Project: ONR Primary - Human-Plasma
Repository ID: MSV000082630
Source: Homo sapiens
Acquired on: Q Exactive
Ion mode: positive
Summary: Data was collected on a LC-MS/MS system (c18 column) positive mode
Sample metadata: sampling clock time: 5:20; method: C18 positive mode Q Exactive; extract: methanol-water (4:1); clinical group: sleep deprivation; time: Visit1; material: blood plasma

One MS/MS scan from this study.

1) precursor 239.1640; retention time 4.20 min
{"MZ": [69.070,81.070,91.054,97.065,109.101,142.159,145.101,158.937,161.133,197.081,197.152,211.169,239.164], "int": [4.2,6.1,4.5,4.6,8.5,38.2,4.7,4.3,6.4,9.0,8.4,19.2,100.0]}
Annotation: The ion is C14H23O3+. This scan alone may not settle the call.
